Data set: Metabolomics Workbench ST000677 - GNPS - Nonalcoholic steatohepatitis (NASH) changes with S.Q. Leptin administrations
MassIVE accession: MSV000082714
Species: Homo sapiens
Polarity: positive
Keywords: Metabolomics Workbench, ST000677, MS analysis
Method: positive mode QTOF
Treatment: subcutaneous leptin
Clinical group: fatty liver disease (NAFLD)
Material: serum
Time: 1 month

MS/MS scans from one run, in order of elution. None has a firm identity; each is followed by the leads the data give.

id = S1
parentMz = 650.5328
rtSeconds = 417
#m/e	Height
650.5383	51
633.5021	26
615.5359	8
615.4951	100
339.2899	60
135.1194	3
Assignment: Neutral losses: NH3 to 633.5021, H2O + NH3 to 615.4951. Ion formula probably C39H72NO6+. This ion alone may not settle the call.

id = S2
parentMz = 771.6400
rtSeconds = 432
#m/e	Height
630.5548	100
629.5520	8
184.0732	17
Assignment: Tentatively the lipid SM 39:2;O2 (C44H87N2O6P, [M+H]+).

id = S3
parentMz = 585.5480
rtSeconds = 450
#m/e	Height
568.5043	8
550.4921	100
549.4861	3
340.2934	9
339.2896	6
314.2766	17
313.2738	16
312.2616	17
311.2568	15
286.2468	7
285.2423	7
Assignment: Ranked ion formulas (unconfirmed): C36H73O5+ 0.55. The first would be C36H72O5 as [M+H]+.

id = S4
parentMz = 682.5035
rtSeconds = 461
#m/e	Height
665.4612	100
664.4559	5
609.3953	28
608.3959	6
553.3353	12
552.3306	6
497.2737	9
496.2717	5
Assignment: Ranked ion formulas (unconfirmed): C35H73NO9P+ 0.20.

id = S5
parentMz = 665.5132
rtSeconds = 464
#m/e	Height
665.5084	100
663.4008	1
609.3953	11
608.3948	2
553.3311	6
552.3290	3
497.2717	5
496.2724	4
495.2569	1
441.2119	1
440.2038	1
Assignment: The ion is C41H70NaO5+. This ion alone may not settle the call.

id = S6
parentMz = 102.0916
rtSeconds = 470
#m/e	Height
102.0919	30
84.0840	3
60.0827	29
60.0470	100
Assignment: Ion formula probably C5H12NO+.

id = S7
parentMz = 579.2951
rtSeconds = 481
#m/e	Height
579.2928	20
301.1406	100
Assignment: Ion formula probably C32H44NaO8+. A better scan would help confirm this.

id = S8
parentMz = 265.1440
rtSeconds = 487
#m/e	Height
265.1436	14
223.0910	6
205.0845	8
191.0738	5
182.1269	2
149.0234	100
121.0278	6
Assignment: C15H21O4+; most likely C15H20O4 as [M+H]+. No structure assigned.
Chance of each structure for C15H20O4 [M+H]+: CCCCOC(=O)c1ccccc1C(=O)OCCC 0.44; something else 0.56

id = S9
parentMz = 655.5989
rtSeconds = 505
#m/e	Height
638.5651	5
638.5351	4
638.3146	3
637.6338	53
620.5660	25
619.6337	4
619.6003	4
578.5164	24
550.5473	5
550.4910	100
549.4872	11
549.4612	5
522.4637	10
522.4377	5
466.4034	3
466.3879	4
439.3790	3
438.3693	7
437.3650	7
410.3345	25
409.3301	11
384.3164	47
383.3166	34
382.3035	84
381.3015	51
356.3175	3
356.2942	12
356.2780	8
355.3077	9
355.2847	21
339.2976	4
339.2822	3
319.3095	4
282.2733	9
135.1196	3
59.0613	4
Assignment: The ion is C39H79N2O5+. This ion alone may not settle the call.

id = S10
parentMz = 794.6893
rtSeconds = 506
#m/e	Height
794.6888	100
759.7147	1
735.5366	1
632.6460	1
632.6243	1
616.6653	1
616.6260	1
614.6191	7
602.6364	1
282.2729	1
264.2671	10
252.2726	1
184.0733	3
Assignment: Ion formula probably C48H92NO7+.

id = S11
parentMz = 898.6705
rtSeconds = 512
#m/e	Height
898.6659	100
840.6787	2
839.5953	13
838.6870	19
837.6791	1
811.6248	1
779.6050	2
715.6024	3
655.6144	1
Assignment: Neutral losses: C3H9N to 839.5953. Ion formula probably C52H94NNaO7P+.

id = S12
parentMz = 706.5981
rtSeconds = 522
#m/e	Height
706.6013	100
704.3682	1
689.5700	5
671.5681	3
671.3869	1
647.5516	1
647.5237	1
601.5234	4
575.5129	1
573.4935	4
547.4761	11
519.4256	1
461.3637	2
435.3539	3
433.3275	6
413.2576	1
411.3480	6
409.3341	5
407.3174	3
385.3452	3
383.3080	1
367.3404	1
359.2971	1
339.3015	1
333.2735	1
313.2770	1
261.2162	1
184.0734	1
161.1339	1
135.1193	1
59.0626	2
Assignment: Neutral losses: NH3 to 689.5700. The ion is C43H80NO6+.

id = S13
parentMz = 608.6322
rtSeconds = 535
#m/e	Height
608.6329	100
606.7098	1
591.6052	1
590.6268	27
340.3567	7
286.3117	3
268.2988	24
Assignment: C40H82NO2+; most likely C40H81NO2 as [M+H]+. No structure assigned.
Chance of each structure for C40H81NO2 [M+H]+: N-[(2S,3R)-3-hydroxyoctadecan-2-yl]docosanamide, CCCCCCCCCCCCCCCCCCCCCC(=O)NC(C)C(O)CCCCCCCCCCCCCCC 0.30; CCCCCCCCCCCCCCCCCCCCCC(=O)NC(CO)CCCCCCCCCCCCCCCC (in silico) 0.05; something else 0.65

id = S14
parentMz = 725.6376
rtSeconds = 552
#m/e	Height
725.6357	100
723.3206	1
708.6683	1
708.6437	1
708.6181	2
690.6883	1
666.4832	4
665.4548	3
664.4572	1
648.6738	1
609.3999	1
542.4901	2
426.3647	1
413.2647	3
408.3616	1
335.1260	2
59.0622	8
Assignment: Ion formula probably C43H85N2O6+. This ion alone may not settle the call.

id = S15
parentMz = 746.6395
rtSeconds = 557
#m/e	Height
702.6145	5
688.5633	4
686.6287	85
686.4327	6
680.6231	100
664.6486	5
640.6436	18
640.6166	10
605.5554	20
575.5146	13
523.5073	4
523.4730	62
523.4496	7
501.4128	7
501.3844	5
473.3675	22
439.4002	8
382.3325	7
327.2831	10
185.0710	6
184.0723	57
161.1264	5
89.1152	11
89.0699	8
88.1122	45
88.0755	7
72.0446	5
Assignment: By mass alone: 89.0699 C3H9N2O+, 88.1122 C5H14N+, 88.0755 C4H10NO+.

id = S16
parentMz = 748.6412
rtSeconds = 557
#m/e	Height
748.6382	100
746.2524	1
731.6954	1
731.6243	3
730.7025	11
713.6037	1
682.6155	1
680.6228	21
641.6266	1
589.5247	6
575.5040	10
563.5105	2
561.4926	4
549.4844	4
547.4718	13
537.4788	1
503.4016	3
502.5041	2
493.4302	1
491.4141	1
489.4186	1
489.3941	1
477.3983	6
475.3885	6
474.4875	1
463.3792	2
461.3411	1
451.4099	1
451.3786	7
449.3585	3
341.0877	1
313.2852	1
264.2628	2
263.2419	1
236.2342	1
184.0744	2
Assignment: Ion formula probably C46H86NO6+. A better scan would help confirm this.
